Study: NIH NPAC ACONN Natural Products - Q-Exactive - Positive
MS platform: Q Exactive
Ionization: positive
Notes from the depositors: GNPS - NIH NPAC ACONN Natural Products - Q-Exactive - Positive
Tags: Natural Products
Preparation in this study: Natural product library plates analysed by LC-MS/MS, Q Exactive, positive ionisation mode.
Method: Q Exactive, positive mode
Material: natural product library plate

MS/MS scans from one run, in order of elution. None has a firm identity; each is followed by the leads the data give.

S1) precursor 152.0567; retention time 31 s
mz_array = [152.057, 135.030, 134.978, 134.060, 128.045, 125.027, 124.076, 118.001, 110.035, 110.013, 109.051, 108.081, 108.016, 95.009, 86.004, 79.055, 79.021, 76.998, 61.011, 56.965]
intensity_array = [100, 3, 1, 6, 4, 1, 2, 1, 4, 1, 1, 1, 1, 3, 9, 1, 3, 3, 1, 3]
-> Ion formula probably C5H6N5O+.

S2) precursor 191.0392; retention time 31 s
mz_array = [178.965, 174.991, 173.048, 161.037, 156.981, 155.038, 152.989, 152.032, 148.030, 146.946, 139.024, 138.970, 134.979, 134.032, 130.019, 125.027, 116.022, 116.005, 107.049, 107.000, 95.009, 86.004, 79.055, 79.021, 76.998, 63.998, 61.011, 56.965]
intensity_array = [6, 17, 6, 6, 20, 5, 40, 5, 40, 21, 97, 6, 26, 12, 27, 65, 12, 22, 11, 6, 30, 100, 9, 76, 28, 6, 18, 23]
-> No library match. No formula scored well. Fragments with one fitting formula: 79.055 C6H7+.

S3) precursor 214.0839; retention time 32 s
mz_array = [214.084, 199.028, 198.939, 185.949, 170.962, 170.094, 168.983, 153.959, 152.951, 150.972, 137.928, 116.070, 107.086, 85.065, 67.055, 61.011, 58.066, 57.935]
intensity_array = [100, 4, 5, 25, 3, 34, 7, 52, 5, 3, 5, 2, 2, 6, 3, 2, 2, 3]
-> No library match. No formula scored well. Losses from the precursor: CO2 to 170.094. Fragments with one fitting formula: 85.065 C5H9O+.

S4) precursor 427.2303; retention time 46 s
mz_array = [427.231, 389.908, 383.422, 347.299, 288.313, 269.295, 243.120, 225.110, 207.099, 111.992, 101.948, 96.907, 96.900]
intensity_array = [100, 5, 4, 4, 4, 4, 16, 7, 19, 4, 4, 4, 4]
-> Ion formula probably C20H36NaO8+. Confidence 0.81.
Peak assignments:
207.099: C10H16NaO3+
225.110: C10H18NaO4+
243.120: C10H20NaO5+
427.231: precursor

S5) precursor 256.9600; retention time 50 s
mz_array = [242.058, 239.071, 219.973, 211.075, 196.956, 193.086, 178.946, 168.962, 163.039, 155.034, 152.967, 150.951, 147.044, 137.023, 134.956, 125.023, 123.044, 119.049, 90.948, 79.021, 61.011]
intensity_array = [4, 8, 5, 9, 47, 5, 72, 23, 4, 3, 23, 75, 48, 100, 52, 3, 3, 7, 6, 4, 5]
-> Likely inorganic or metal-containing ion. This scan alone may not settle the call. Confidence 0.78.

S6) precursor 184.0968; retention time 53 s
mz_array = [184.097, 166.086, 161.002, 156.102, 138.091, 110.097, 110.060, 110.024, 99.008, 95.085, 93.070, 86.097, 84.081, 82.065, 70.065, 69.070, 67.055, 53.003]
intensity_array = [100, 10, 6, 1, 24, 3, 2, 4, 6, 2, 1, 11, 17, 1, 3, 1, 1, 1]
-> Tentatively 4-oxo-4-piperidin-1-ylbut-2-enoic acid, O=C(O)C=CC(=O)N1CCCCC1 (C9H13NO3, [M+H]+). Confidence 0.57.
Possible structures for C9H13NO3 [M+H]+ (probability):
4-oxo-4-piperidin-1-ylbut-2-enoic acid, O=C(O)C=CC(=O)N1CCCCC1 (57%)
none of these (43%)
Peak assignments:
69.070: C5H9+
70.065: C4H8N+
82.065: C5H8N+
84.081: C5H10N+
86.097: C5H12N+ (C4H2O3 lost)
95.085: C7H11+ (C2H3NO3 lost)
99.008: C4H3O3+ (C5H11N lost)
110.024: C5H4NO2+ (C4H10O lost)
110.060: C6H8NO+ (C3H6O2 lost)
110.097: C7H12N+ (C2H2O3 lost)
138.091: C8H12NO+ (CH2O2 lost)
166.086: C9H12NO2+ (H2O lost)
184.097: precursor

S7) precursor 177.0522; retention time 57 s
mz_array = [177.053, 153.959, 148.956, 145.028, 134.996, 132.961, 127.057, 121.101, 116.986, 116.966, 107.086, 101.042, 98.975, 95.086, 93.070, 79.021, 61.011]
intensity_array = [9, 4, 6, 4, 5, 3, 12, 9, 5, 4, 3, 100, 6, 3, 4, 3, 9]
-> The ion is C8H10NaO3+. Another ion of the same compound would help confirm this. Much of the strong signal is not assigned to this ion.

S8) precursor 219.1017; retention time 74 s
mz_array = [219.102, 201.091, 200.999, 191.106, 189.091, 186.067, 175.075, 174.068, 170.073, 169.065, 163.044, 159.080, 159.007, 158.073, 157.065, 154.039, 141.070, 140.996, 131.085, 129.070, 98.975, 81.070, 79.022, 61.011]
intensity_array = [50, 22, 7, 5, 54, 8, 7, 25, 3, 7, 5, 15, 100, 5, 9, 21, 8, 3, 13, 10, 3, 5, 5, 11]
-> Ion formula probably C13H15O3+.

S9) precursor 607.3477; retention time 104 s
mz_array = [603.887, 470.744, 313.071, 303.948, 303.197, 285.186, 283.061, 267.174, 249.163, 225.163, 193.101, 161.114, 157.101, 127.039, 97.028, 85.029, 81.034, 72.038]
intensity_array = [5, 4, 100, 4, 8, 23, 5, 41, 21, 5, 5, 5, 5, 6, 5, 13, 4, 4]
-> [M+H]+ of C33H50O10; a weak lead is C=C(CCC1=C(C)C2C(CC3C4CC=C5CC(O)CC(O)C5(C)C4C(O)CC32C)O1)COC1OC(CO)C(O)C(O)C1O or something close to it. Confidence 0.61.
Possible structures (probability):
C=C(CCC1=C(C)C2C(CC3C4CC=C5CC(O)CC(O)C5(C)C4C(O)CC32C)O1)COC1OC(CO)C(O)C(O)C1O as [M+H]+ (41%)
CC1C2C(CC3C4CC=C5CC(O)CC(O)C5(C)C4C(O)CC32C)OC12CCC(C)(COC1OC(CO)C(O)C(O)C1O)O2 as [M+H-H2O]+ (5%)
none of these (54%)
Peak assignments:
85.029: C4H5O2+
97.028: C5H5O2+
127.039: C6H7O3+
157.101: C12H13+
193.101: C15H13+
225.163: C17H21+
249.163: C19H21+
267.174: C19H23O+
283.061: C16H11O5+
313.071: C17H13O6+

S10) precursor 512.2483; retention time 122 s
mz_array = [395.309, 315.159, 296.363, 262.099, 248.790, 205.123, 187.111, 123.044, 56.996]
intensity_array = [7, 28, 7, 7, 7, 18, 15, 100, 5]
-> [M+NH4]+ of C25H34O10; probably OCC1OC(OC(CCCCc2ccc(O)c(O)c2)CCc2ccc(O)c(O)c2)C(O)C(O)C1O or a near isomer. Confidence 0.89.
Possible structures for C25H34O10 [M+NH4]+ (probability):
OCC1OC(OC(CCCCc2ccc(O)c(O)c2)CCc2ccc(O)c(O)c2)C(O)C(O)C1O (13%)
none of these (87%)
Peak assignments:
123.044: C7H7O2+
187.111: C13H15O+
205.123: C13H17O2+
315.159: C19H23O4+

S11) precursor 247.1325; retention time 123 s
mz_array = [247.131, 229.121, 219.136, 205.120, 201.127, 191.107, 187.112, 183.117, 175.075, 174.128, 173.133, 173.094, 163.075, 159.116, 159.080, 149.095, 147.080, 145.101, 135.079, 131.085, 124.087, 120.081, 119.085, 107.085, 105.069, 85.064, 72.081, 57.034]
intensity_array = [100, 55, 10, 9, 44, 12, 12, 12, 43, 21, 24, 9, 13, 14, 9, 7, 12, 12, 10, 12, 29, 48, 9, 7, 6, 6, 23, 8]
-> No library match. No formula scored well. Losses from the precursor: H2O to 229.121, CH2O2 to 201.127, CH2O2 + H2O to 183.117, C2H2O3 to 173.133. Fragments with one fitting formula: 174.128 C12H16N+, 173.133 C13H17+, 145.101 C11H13+, 131.085 C10H11+, 124.087 C6H10N3+, 85.064 C5H9O+, 72.081 C4H10N+, 57.034 C3H5O+.

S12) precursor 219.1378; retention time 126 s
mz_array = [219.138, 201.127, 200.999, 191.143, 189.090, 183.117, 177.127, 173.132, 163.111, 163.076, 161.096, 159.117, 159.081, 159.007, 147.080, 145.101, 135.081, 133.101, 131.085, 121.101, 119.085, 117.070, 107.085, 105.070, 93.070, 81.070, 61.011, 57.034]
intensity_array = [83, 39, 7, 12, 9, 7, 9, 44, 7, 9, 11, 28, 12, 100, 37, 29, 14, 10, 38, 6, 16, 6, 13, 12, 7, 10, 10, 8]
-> The ion is C14H19O2+. Confidence 1.00.
Peak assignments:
57.034: C3H5O+
81.070: C6H9+
93.070: C7H9+
105.070: C8H9+
107.085: C8H11+
117.070: C9H9+
119.085: C9H11+
121.101: C9H13+ (C5H6O2 lost)
131.085: C10H11+ (C4H8O2 lost)
133.101: C10H13+ (C4H6O2 lost)
135.081: C9H11O+ (C5H8O lost)
145.101: C11H13+ (C3H6O2 lost)
147.080: C10H11O+ (C4H8O lost)
159.081: C11H11O+ (C3H8O lost)
159.117: C12H15+ (C2H4O2 lost)
161.096: C11H13O+ (C3H6O lost)
163.076: C10H11O2+ (C4H8 lost)
163.111: C11H15O+ (C3H4O lost)
173.132: C13H17+ (CH2O2 lost)
177.127: C12H17O+ (C2H2O lost)
183.117: C14H15+ (2 H2O lost)
189.090: C12H13O2+ (C2H6 lost)
191.143: C13H19O+ (CO lost)
201.127: C14H17O+ (H2O lost)
219.138: precursor

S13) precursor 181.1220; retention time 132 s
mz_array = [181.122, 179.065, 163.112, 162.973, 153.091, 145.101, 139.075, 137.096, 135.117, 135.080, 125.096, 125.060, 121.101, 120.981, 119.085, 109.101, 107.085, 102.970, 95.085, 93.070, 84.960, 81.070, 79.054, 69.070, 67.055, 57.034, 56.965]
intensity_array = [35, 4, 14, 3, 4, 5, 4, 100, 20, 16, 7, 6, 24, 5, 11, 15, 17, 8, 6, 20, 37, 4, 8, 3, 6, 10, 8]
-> Tentatively Dihydroactinidiolide, CC1(C)CCCC2(C)OC(=O)C=C12 (C11H16O2, [M+H]+). Confidence 0.53.
Possible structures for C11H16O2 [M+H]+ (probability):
Dihydroactinidiolide, CC1(C)CCCC2(C)OC(=O)C=C12 (53%)
6,6,8-trimethyl-2-oxabicyclo[3.3.1]non-7-en-3-one, CC1=CC(C)(C)C2CC(=O)OC1C2 (5%)
CC1=C(C)C2(C)CC(=O)OC2(C)C1 (3%)
2-(3,3-dimethyl-2-bicyclo[2.2.1]heptanylidene)acetic acid, CC1(C)C(=CC(=O)O)C2CCC1C2 (3%)
none of these (36%)
Peak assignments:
57.034: C3H5O+
67.055: C5H7+
79.054: C6H7+
93.070: C7H9+ (C4H8O2 lost)
95.085: C7H11+ (C4H6O2 lost)
107.085: C8H11+ (C3H6O2 lost)
109.101: C8H13+ (C3H4O2 lost)
119.085: C9H11+ (C2H6O2 lost)
121.101: C9H13+ (C2H4O2 lost)
125.060: C7H9O2+ (C4H8 lost)
125.096: C8H13O+ (C3H4O lost)
135.080: C9H11O+ (C2H6O lost)
135.117: C10H15+ (CH2O2 lost)
137.096: C9H13O+ (C2H4O lost)
139.075: C8H11O2+ (C3H6 lost)
145.101: C11H13+ (2 H2O lost)
153.091: C9H13O2+ (C2H4 lost)
163.112: C11H15O+ (H2O lost)
181.122: precursor

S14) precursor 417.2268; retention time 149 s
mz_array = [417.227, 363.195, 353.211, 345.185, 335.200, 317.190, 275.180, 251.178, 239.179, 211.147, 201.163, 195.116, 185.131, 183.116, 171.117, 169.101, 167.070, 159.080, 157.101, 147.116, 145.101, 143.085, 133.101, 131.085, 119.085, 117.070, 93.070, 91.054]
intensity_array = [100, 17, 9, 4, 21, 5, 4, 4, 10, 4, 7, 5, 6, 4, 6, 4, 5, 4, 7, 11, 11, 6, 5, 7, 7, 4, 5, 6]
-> Ion formula probably C24H33O6+. Confidence 0.87.
Possible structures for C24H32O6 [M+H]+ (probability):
Hellebrigenin, CC12CCC3C(CCC4(O)CC(O)CCC34C=O)C1(O)CCC2c1ccc(=O)oc1 (27%)
CC12C(O)CC(O)CC1CCC1C2CC(O)C2(C)C(c3ccc(=O)oc3)CC3OC312 (4%)
CC12C(O)CC(O)CC1CCC1C2CCC2(C)C(c3ccc(=O)oc3)C(O)C3OC132 (4%)
none of these (65%)
Peak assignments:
91.054: C7H7+
93.070: C7H9+
117.070: C9H9+
119.085: C9H11+
131.085: C10H11+
133.101: C10H13+
143.085: C11H11+
145.101: C11H13+
147.116: C11H15+
157.101: C12H13+
159.080: C11H11O+
167.070: C9H11O3+
169.101: C13H13+
171.117: C13H15+
183.116: C14H15+
195.116: C15H15+
201.163: C15H21+
239.179: C18H23+
251.178: C19H23+
275.180: C21H23+
317.190: C23H25O+
335.200: C23H27O2+ (CH6O4 lost)
345.185: C24H25O2+ (H8O4 lost)
353.211: C23H29O3+ (CH2O2 + H2O lost)
363.195: C24H27O3+ (3 H2O lost)
417.227: precursor

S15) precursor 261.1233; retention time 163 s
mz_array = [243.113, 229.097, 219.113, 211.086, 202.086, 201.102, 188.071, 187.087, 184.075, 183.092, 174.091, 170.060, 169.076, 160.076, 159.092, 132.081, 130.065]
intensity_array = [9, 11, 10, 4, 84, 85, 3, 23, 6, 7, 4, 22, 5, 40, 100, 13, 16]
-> Tentatively methyl (2S)-2-acetamido-3-(1H-indol-3-yl)propanoate, COC(=O)C(Cc1c[nH]c2ccccc12)NC(C)=O (C14H16N2O3, [M+H]+). Class: Carboxylic acids and derivatives. Confidence 0.66.
Possible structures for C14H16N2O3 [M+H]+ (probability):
methyl (2S)-2-acetamido-3-(1H-indol-3-yl)propanoate, COC(=O)C(Cc1c[nH]c2ccccc12)NC(C)=O (66%)
N-acetyl-N-[2-(5-hydroxy-1H-indol-3-yl)ethyl]acetamide, CC(=O)N(CCc1c[nH]c2ccc(O)cc12)C(C)=O (6%)
none of these (28%)
Peak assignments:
130.065: C9H8N+
132.081: C9H10N+
159.092: C10H11N2+
160.076: C10H10NO+
169.076: C11H9N2+ (C3H8O3 lost)
170.060: C11H8NO+ (C3H9NO2 lost)
183.092: C12H11N2+ (C2H6O3 lost)
184.075: C12H10NO+ (C2H7NO2 lost)
187.087: C11H11N2O+ (C3H6O2 lost)
201.102: C12H13N2O+ (C2H4O2 lost)
202.086: C12H12NO2+ (C2H5NO lost)
211.086: C13H11N2O+ (CH6O2 lost)
219.113: C12H15N2O2+ (C2H2O lost)
229.097: C13H13N2O2+ (CH4O lost)
243.113: C14H15N2O2+ (H2O lost)

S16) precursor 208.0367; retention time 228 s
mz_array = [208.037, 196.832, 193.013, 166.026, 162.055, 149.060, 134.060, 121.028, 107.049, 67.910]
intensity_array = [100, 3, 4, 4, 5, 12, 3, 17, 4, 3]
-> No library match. No formula scored well. Losses from the precursor: C2H2O to 166.026.

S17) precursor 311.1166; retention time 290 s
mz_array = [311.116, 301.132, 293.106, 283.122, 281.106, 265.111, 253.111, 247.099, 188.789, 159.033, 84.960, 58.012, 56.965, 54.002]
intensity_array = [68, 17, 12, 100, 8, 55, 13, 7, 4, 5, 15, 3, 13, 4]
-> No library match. No formula scored well. Losses from the precursor: H2O to 293.106, CO to 283.122, CH2O2 to 265.111.

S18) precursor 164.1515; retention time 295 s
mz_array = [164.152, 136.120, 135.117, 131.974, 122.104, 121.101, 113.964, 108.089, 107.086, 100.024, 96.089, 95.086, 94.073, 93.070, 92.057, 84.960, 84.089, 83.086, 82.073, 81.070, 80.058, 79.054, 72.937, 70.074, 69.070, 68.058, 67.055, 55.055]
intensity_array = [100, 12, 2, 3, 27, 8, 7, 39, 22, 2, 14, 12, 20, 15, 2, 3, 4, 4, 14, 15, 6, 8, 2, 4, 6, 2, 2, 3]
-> The ion is C12H19+. The selected precursor is its M+1 isotope peak.

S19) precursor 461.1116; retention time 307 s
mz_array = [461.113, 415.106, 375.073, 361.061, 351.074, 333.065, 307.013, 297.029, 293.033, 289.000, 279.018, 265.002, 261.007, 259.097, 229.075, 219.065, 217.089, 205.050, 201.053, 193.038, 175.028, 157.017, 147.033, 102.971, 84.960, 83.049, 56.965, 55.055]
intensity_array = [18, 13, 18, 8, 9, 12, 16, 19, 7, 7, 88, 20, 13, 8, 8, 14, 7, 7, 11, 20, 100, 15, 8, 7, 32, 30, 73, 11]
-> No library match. No formula scored well. Losses from the precursor: CH2O2 to 415.106. Fragments with one fitting formula: 83.049 C5H7O+, 55.055 C4H7+.
